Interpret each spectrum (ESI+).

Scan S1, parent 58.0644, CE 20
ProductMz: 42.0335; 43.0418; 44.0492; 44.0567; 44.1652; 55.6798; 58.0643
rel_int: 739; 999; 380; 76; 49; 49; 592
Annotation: Assigned ions: 44.0492 C2H6N+, 42.0335 C2H4N+. Tentative composition C3H8N+. May be an in-source fragment. Observed at 65 s.

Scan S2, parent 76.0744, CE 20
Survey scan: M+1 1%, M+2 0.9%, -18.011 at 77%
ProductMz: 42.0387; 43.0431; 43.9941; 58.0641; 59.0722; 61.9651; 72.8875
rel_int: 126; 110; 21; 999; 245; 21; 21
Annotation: Mass differences fit H2O to 58.0641. [M+H]+ of C3H9NO; a weak lead is Trimethylamine N-oxide, C[N+](C)(C)[O-] or something close to it. Observed at 66 s.
Structure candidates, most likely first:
  Trimethylamine N-oxide, C[N+](C)(C)[O-] as [M+H]+: 0.33
  1-Amino-2-propanol, CC(O)CN as [M+H]+: 0.03
  Hydroxytrimethylaminium, C[N+](C)(C)O as [M]+: 0.03
  other: 0.61

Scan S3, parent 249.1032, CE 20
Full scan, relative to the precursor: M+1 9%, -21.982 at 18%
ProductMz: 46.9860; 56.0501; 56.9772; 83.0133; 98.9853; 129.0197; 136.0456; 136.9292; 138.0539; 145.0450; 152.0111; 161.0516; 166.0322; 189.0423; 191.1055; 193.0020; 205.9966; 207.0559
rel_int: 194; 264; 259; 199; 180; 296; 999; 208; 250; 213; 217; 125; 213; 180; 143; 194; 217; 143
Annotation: Mass differences fit C3H6 to 207.0559. Tentatively Creatinine, CN1CC(=O)NC1=N (C4H7N3O, [2M+Na]+). Another ion of the same compound would help confirm this. Observed at 66 s.

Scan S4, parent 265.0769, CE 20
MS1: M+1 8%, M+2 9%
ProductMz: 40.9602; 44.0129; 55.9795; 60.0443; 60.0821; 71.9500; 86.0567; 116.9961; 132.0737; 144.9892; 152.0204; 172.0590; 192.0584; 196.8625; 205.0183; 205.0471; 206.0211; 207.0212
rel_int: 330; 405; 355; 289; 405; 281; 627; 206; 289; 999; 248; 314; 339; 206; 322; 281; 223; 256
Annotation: Small ions: 60.0821 C3H10N+, 60.0443 C2H6NO+. Observed at 66 s.

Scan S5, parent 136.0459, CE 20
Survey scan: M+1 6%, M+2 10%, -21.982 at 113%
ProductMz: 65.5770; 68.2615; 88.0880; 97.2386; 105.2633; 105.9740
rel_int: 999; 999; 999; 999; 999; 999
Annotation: Composition C4H7N3NaO+; not identified further. Another ion of the same compound would help confirm this. Some main peaks are unassigned, so the spectrum may be mixed. Observed at 67 s.

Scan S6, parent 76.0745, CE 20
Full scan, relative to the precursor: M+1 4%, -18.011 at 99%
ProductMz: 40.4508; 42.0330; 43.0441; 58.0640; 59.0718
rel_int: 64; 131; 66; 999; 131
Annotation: Mass differences fit H2O to 58.0640. Fragment formulas: 58.0640 C3H8N+, 42.0330 C2H4N+. Likely Trimethylamine N-oxide, C[N+](C)(C)[O-] (C3H9NO, [M+H]+). Observed at 67 s.
Structure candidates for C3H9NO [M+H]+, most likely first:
  Trimethylamine N-oxide, C[N+](C)(C)[O-]: 0.87
  other: 0.13

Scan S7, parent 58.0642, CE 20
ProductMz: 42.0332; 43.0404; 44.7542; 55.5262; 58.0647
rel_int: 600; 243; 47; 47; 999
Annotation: Tentative composition C3H8N+. This scan alone may not settle the call. Observed at 67 s.
Structure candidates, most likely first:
  Allylamine, C=CCN as [M+H]+: 0.09
  1-Amino-2-propanol, CC(O)CN as [M+H-H2O]+: 0.06
  Propyleneimine, CC1CN1 as [M+H]+: 0.06
  Azetidine, C1CNC1 as [M+H]+: 0.04
  Cyclopropylamine, NC1CC1 as [M+H]+: 0.03
  other: 0.72

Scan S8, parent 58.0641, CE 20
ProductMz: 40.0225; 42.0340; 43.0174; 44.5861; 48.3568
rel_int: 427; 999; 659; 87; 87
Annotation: Tentative composition C3H8N+. This scan alone may not settle the call. Some main peaks are unassigned, so the spectrum may be mixed. Observed at 67 s.

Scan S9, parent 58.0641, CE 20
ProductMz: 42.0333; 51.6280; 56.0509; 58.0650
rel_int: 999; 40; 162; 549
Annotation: Composition C3H8N+; not identified further. This scan alone may not settle the call. Observed at 68 s.
Structure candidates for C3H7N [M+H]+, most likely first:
  Allylamine, C=CCN: 0.28
  Propyleneimine, CC1CN1: 0.13
  Azetidine, C1CNC1: 0.09
  other: 0.50

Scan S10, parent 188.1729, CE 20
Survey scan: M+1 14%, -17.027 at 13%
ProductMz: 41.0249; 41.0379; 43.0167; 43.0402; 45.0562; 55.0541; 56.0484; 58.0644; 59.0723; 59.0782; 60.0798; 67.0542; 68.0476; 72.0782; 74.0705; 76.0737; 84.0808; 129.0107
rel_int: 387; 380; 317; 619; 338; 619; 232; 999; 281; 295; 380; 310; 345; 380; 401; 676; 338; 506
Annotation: Composition C9H22N3O+; not identified further. This scan alone may not settle the call. Observed at 68 s.

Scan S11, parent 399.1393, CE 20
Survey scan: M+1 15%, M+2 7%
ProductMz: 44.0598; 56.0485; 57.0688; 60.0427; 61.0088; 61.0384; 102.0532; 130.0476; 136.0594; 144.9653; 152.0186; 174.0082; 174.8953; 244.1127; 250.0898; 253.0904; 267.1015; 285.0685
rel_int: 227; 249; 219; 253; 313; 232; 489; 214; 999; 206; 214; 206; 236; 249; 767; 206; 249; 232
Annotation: Mass differences fit C5H8O4 to 267.1015. Fragment formulas: 285.0685 C12H9N6O3+, 244.1127 C10H18N3O2S+, 57.0688 C4H9+, 56.0485 C3H6N+. Tentative composition C15H23N6O5S+. Observed at 69 s.

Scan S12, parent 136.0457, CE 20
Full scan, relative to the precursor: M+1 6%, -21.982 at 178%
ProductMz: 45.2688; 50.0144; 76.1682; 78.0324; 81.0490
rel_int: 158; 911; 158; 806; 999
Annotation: Composition C4H7N3NaO+; not identified further. Another ion of the same compound would help confirm this. Observed at 69 s.

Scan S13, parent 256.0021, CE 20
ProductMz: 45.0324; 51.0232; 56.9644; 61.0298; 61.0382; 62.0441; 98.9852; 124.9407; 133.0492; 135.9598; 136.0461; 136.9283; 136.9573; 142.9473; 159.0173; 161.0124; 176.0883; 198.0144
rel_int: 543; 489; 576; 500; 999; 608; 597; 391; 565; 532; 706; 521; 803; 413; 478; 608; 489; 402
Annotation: Small ions: 51.0232 C4H3+, 45.0324 C2H5O+. Observed at 69 s.

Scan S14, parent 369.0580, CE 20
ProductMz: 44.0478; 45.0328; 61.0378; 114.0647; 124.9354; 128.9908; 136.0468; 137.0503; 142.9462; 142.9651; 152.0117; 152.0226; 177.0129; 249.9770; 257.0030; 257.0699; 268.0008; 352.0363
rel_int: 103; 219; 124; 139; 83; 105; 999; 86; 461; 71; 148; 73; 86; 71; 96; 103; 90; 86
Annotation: Small ions: 45.0328 C2H5O+, 44.0478 C2H6N+. Observed at 70 s.

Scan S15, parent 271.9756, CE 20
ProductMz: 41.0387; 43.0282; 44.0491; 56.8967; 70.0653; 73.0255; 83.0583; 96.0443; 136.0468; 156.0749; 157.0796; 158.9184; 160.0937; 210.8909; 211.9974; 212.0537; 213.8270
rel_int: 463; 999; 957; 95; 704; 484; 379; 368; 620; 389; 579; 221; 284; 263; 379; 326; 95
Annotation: Small ions: 70.0653 C4H8N+, 44.0491 C2H6N+, 41.0387 C3H5+. Commonly read as 70.0653 (proline immonium), though other structures fit. Observed at 70 s.

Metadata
Organism: Homo sapiens
MS platform: Bruker TIMS tof MS
Extract: untreated raw urine
Material: urine
Sample metadata: factor: Metabolite peak Area; sample source: Urine; chromatography: Reversed phase; Bruker Intensity Solo 1.8 C18-2 (2.1 × 100 mm 1.8 μm 90 Å)
Study: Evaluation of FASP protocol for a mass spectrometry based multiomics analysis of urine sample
